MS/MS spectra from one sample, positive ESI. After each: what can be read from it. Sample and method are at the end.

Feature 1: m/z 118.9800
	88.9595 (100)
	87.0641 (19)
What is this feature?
Reads as inorganic or metal-containing ion. A better scan would help confirm this. It comes off at 778 s.

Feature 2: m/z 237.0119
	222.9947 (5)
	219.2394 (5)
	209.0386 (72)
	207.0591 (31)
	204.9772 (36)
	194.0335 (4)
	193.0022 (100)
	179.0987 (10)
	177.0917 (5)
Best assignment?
Reads as inorganic or metal-containing ion. A better scan would help confirm this. It comes off at 786 s.

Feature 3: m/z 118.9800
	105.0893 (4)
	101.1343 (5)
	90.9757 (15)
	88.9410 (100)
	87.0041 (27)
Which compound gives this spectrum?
Reads as inorganic or metal-containing ion. A better scan would help confirm this. It comes off at 781 s.

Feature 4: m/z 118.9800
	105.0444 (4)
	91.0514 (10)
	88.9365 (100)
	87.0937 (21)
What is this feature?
Reads as inorganic or metal-containing ion. A better scan would help confirm this. It comes off at 775 s.

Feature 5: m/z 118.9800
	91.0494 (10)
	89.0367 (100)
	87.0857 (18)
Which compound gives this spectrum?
Reads as inorganic or metal-containing ion. A better scan would help confirm this. It comes off at 769 s.

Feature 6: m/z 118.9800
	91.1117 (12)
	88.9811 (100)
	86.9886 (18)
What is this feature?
Reads as inorganic or metal-containing ion. A better scan would help confirm this. It comes off at 785 s.

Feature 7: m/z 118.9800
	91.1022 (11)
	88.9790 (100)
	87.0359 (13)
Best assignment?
Reads as inorganic or metal-containing ion. A better scan would help confirm this. It comes off at 771 s.

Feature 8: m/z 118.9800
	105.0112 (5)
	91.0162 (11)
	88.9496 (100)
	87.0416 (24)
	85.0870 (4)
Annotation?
Reads as inorganic or metal-containing ion. It comes off at 774 s.

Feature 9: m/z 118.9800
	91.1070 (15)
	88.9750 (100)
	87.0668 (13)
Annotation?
Reads as inorganic or metal-containing ion. A better scan would help confirm this. It comes off at 791 s.

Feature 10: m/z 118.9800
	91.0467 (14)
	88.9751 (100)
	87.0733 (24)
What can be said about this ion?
Reads as inorganic or metal-containing ion. A better scan would help confirm this. It comes off at 793 s.

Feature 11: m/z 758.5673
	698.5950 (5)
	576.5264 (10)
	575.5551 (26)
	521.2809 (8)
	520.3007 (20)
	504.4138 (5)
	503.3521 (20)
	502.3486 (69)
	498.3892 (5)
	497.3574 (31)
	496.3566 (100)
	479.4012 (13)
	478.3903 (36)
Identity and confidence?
Tentatively the lipid PC 34:2 (C42H80NO8P, [M+H]+). A better scan would help confirm this. It comes off at 793 s.

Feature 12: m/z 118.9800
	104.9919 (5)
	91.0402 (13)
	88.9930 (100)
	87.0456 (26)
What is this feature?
Reads as inorganic or metal-containing ion. A better scan would help confirm this. It comes off at 780 s.

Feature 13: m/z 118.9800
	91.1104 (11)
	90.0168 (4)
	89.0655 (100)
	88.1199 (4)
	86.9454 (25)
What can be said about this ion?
Reads as inorganic or metal-containing ion. A better scan would help confirm this. It comes off at 779 s.

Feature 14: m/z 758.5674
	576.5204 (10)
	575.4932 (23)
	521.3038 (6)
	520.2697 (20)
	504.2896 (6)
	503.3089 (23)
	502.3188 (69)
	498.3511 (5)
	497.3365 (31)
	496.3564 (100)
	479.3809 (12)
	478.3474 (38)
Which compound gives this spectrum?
Ion formula probably C42H81NO8P+. A better scan would help confirm this. It comes off at 791 s.

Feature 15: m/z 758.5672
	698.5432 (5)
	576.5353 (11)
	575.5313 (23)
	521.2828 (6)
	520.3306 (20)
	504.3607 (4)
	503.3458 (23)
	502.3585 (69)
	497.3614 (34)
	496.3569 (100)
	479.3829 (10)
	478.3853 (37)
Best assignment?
Tentatively the lipid PC 34:2 (C42H80NO8P, [M+H]+). A better scan would help confirm this. It comes off at 792 s.

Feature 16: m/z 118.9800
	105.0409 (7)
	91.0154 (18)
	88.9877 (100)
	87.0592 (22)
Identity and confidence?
Reads as inorganic or metal-containing ion. A better scan would help confirm this. It comes off at 770 s.

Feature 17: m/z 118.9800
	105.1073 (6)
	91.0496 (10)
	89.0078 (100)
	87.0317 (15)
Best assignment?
Reads as inorganic or metal-containing ion. A better scan would help confirm this. It comes off at 789 s.

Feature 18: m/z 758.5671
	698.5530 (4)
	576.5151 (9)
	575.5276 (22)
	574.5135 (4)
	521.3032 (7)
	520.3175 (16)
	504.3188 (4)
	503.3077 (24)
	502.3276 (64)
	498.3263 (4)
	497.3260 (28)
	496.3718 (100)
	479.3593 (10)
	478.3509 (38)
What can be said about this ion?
Ion formula probably C42H81NO8P+. A better scan would help confirm this. It comes off at 794 s.

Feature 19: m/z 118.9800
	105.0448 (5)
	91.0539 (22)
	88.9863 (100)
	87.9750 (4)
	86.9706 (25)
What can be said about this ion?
Reads as inorganic or metal-containing ion. A better scan would help confirm this. It comes off at 773 s.

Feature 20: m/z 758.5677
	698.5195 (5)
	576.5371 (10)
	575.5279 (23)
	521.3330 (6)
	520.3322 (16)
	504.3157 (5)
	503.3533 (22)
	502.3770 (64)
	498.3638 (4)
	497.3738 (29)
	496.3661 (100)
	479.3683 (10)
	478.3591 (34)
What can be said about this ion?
Ion formula probably C42H81NO8P+. A better scan would help confirm this. It comes off at 789 s.

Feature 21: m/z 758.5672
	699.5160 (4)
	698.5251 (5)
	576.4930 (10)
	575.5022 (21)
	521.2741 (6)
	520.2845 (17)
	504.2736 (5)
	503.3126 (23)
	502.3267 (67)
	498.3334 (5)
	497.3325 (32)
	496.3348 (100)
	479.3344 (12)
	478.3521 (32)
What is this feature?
Ion formula probably C42H81NO8P+. A better scan would help confirm this. It comes off at 790 s.

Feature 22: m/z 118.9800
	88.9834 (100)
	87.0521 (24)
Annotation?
Reads as inorganic or metal-containing ion. A better scan would help confirm this. It comes off at 784 s.

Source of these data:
Sample origin: Homo sapiens
Mass spectrometer: LTQ Orbitrap Velos (Thermo Scientific)
Material: maternal plasma
Project: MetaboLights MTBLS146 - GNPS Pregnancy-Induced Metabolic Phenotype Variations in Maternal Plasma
